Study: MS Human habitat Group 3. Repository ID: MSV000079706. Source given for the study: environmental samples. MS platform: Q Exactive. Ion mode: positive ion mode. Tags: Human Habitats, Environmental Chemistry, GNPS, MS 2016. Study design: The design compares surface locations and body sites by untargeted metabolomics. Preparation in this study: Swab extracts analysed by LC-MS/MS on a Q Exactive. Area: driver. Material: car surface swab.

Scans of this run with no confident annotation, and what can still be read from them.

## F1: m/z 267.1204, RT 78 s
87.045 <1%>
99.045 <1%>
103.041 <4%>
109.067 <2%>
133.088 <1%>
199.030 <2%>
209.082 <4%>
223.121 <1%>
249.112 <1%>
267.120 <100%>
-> Tentative composition C12H20NaO5+. This scan alone may not settle the call.

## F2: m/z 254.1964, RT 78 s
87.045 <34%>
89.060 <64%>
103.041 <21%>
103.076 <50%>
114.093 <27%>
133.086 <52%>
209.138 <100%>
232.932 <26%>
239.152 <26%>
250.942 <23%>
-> Tentative composition C11H28NO5+. Estimated probability 0.62.
Assigned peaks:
209.138 C9H21O5+
103.076 C5H11O2+
89.060 C4H9O2+

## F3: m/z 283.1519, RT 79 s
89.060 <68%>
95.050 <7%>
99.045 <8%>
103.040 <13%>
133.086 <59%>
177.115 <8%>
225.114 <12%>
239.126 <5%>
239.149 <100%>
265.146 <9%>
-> Small ions: 89.060 C4H9O2+.

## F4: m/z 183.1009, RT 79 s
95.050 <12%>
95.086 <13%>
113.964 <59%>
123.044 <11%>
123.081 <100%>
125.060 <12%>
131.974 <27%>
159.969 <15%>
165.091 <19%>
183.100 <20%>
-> C10H15O3+; most likely C10H14O3 as [M+H]+. No structure assigned. Estimated probability 0.76.
Assigned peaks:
165.091 C10H13O2+
125.060 C7H9O2+
123.081 C8H11O+
123.044 C7H7O2+
95.086 C7H11+
95.050 C6H7O+

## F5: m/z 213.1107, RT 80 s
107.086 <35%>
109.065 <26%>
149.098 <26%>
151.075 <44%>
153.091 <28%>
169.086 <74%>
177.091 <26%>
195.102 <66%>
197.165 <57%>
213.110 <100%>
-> Tentative composition C9H18NaO4+. The call may need more than this one scan.

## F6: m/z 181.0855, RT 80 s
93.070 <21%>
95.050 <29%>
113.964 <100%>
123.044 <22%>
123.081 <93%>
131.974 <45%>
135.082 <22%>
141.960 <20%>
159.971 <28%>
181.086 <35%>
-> Tentative composition C10H13O3+.

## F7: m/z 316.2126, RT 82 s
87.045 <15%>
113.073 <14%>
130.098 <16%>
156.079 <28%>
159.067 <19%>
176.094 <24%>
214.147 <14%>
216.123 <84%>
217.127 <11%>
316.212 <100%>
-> Tentative composition C16H30NO5+. This scan alone may not settle the call. Estimated probability 0.69.
Assigned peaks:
316.212 C16H30NO5+ precursor
216.123 C10H18NO4+
159.067 C10H9NO+•
87.045 C4H7O2+
Chance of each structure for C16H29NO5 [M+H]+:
26% COC(=O)CCC(=O)OCCN1C(C)(C)CC(O)CC1(C)C
74% other

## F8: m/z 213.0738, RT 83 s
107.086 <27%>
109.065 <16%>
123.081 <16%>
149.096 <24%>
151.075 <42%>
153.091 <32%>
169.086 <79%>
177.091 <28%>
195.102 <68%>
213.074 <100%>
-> Tentative composition C8H14NaO5+. Another ion of the same compound would help confirm this.

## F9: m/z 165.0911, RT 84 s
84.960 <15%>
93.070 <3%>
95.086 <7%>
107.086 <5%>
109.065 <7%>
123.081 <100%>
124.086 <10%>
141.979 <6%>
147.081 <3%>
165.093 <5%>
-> C10H13O2+; most likely C10H12O2 as [M+H]+. No structure assigned. Estimated probability 0.83.
Assigned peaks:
123.081 C8H11O+
109.065 C7H9O+
107.086 C8H11+
95.086 C7H11+

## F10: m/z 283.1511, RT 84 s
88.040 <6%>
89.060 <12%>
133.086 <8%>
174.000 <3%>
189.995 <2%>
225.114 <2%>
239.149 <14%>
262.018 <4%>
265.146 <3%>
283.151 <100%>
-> Tentative composition C13H24NaO5+. This scan alone may not settle the call.

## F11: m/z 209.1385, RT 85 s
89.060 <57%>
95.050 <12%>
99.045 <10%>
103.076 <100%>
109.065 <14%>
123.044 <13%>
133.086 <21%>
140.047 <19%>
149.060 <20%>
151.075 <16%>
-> [M+H]+ of C9H20O5; best candidate, uncertain: COCCOCCOCCOCCO. Estimated probability 0.54.
Assigned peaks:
109.065 C7H9O+
103.076 C5H11O2+
99.045 C5H7O2+
95.050 C6H7O+
89.060 C4H9O2+
Chance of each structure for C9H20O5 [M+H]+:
54% COCCOCCOCCOCCO
46% other

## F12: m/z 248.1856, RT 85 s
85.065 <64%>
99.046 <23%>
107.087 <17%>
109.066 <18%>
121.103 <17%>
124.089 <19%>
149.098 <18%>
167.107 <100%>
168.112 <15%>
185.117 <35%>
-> C12H26NO4+; most likely C12H22O4 as [M+NH4]+. No structure assigned. Estimated probability 0.84.
Assigned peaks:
185.117 C10H17O3+
167.107 C10H15O2+
85.065 C5H9O+

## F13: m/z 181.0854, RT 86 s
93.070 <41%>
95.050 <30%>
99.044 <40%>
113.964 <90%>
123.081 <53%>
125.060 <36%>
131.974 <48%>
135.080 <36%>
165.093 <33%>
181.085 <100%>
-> Tentative composition C10H13O3+. Estimated probability 0.67.
Assigned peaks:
181.085 C10H13O3+ precursor
135.080 C9H11O+
125.060 C7H9O2+
123.081 C8H11O+
99.044 C5H7O2+
95.050 C6H7O+
93.070 C7H9+

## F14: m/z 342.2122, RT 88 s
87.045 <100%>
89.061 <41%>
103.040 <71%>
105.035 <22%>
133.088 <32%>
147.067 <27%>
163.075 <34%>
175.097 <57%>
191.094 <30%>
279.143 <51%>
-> The ion is C14H32NO8+. This scan alone may not settle the call.

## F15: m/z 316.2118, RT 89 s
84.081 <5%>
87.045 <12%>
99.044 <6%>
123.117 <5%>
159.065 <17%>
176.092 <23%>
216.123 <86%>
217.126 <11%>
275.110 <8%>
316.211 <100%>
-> [M+H]+ of C16H29NO5; best candidate, uncertain: COC(=O)CCC(=O)OCCN1C(C)(C)CC(O)CC1(C)C. Estimated probability 0.64.
Assigned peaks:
316.211 C16H30NO5+ precursor
216.123 C10H18NO4+
176.092 C7H14NO4+
159.065 C7H11O4+
123.117 C9H15+
99.044 C5H7O2+
87.045 C4H7O2+
84.081 C5H10N+
Chance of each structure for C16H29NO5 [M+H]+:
64% COC(=O)CCC(=O)OCCN1C(C)(C)CC(O)CC1(C)C
6% C=C(CC(=O)OC)OOCCN1C(C)(C)CC(O)CC1(C)C
3% COC(=O)CCC(=O)OCCN1C(C)(C)CCC(O)C1(C)C
27% other

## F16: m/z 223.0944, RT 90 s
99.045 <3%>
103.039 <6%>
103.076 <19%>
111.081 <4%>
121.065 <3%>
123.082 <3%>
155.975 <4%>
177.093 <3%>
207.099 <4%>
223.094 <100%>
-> Tentative composition C10H16NaO4+. This scan alone may not settle the call. Estimated probability 0.76.
Assigned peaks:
223.094 C10H16NaO4+ precursor
121.065 C8H9O+
111.081 C7H11O+
103.076 C5H11O2+
103.039 C4H7O3+
99.045 C5H7O2+

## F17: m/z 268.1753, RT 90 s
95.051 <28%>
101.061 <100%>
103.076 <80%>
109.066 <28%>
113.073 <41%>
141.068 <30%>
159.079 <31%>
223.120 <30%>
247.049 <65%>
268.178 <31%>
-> Small ions: 103.076 C5H11O2+.

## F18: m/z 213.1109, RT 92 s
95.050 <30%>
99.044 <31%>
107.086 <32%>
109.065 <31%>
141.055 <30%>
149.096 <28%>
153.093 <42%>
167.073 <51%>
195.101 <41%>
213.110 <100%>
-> Neutral losses: H2O to 195.101, CH2O2 + H2O to 149.096. Small ions: 149.096 C10H13O+, 109.065 C7H9O+, 107.086 C8H11+, 99.044 C5H7O2+, 95.050 C6H7O+.

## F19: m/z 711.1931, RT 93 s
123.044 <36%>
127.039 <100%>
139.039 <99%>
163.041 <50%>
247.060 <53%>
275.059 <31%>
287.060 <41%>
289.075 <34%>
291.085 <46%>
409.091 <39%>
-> Small ions: 127.039 C6H7O3+, 123.044 C7H7O2+.

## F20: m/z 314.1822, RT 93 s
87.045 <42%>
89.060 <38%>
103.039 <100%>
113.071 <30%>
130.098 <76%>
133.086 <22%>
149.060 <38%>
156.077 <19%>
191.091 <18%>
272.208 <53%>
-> Tentative composition C12H28NO8+. This scan alone may not settle the call. Estimated probability 0.67.
Assigned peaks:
149.060 C9H9O2+
103.039 C4H7O3+
89.060 C4H9O2+
87.045 C4H7O2+

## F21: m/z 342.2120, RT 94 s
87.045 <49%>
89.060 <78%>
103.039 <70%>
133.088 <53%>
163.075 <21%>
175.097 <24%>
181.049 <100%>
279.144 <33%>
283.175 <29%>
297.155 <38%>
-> C14H32NO8+; most likely C14H28O8 as [M+NH4]+. No structure assigned. Estimated probability 0.89.
Assigned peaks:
297.155 C12H25O8+
283.175 C12H27O7+
279.144 C12H23O7+
181.049 C9H9O4+
175.097 C8H15O4+
163.075 C10H11O2+
103.039 C4H7O3+
89.060 C4H9O2+

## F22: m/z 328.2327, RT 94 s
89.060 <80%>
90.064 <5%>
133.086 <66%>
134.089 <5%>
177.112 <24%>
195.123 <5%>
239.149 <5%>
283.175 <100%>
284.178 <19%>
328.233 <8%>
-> [M+NH4]+ of C14H30O7; best candidate, uncertain: CCOCCOCCOCCOCCOCCOCCO. Class: Organooxygen compounds. Estimated probability 0.62.
Assigned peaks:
328.233 C14H34NO7+ precursor
283.175 C12H27O7+
239.149 C10H23O6+
195.123 C8H19O5+
177.112 C8H17O4+
89.060 C4H9O2+
Chance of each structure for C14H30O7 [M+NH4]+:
62% CCOCCOCCOCCOCCOCCOCCO
38% other

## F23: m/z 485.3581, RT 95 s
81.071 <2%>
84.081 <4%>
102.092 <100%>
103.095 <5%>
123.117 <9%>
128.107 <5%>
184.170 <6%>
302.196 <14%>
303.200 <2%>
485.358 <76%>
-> [M+H]+ of C26H48N2O6, probably CC1(C)CC(OC(=O)CCC(=O)OC2CC(C)(C)N(CCO)C(C)(C)C2)CC(C)(C)N1CCO. Estimated probability 0.72.
Assigned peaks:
485.358 C26H49N2O6+ precursor
302.196 C15H28NO5+ from *OC(=O)CCC(=O)OC1CC(C)(C)N(CCO)C(C)(C)C1
184.170 C11H22NO+ from *C1CC(C)(C)N(CCO)C(C)(C)C1
128.107 C7H14NO+
123.117 C9H15+
102.092 C5H12NO+
Chance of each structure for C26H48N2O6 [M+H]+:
72% CC1(C)CC(OC(=O)CCC(=O)OC2CC(C)(C)N(CCO)C(C)(C)C2)CC(C)(C)N1CCO
4% CCON1C(C)(C)CC(OC(=O)CCC(=O)OC2CC(C)(C)N(OCC)C(C)(C)C2)CC1(C)C
24% other

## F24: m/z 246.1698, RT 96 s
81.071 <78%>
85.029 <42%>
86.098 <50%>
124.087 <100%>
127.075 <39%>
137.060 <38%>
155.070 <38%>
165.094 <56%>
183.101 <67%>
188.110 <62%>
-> The ion is C12H24NO4+.

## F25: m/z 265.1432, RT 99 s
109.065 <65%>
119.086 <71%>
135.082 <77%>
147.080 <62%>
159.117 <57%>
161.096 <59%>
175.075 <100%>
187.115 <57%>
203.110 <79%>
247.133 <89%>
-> Neutral losses: H2O to 247.133, C6H10O4 to 119.086. Small ions: 159.117 C12H15+, 119.086 C9H11+, 109.065 C7H9O+.

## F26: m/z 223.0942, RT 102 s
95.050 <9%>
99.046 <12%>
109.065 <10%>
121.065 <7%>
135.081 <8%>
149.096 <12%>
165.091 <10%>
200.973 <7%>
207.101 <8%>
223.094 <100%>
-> C10H16NaO4+; most likely C10H16O4 as [M+Na]+. No structure assigned.

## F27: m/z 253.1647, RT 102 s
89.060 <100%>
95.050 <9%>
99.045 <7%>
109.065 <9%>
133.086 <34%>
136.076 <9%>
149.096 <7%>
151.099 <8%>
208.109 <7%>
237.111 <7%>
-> [M+H]+ of C11H24O6, probably 2,5,8,11,14-Pentaoxahexadecan-16-ol, COCCOCCOCCOCCOCCO. This scan alone may not settle the call. Estimated probability 0.78.
Assigned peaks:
149.096 C10H13O+
109.065 C7H9O+
99.045 C5H7O2+
95.050 C6H7O+
89.060 C4H9O2+
Chance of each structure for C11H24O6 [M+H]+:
78% 2,5,8,11,14-Pentaoxahexadecan-16-ol, COCCOCCOCCOCCOCCO
22% other

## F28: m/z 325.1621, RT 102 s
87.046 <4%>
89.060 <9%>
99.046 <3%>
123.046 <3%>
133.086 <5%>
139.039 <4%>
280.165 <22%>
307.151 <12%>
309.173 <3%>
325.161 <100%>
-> C15H26NaO6+; most likely C15H26O6 as [M+Na]+. No structure assigned. Estimated probability 0.87.
Assigned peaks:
325.161 C15H26NaO6+ precursor
307.151 C15H24NaO5+
139.039 C7H7O3+
89.060 C4H9O2+

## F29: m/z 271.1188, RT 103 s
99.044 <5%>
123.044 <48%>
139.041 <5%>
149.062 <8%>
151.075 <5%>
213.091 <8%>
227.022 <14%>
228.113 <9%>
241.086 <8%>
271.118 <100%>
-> Formula candidates: C14H15N4O2+ 0.66. Top candidate: [M+H]+ of C14H14N4O2. If C14H15N4O2+: fragment formulas: 228.113 C13H14N3O+, 151.075 C9H11O2+, 123.044 C7H7O2+, 99.044 C5H7O2+. Neutral losses: HNCO to 228.113.

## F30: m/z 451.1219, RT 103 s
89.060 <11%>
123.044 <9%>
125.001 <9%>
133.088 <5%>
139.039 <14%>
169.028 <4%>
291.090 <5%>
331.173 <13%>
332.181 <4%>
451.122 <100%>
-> Small ions: 139.039 C7H7O3+, 123.044 C7H7O2+, 89.060 C4H9O2+.

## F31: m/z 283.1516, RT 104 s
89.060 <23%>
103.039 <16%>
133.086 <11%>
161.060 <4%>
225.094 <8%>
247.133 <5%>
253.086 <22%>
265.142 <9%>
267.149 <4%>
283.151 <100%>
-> Tentative composition C13H24NaO5+.

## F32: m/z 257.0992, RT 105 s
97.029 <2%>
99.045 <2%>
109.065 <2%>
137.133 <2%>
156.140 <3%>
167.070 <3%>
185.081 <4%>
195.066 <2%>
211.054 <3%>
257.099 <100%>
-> Tentative composition C10H18NaO6+. Another ion of the same compound would help confirm this.

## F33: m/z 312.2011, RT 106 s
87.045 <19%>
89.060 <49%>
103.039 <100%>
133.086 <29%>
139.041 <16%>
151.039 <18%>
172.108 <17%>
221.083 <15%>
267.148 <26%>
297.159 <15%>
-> C13H30NO7+; most likely C13H26O7 as [M+NH4]+. No structure assigned. This scan alone may not settle the call. Estimated probability 0.76.
Assigned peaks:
151.039 C8H7O3+
103.039 C4H7O3+
89.060 C4H9O2+

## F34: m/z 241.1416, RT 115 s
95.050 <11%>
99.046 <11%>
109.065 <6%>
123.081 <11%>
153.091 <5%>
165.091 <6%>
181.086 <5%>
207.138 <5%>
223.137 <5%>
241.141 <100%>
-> No annotation.
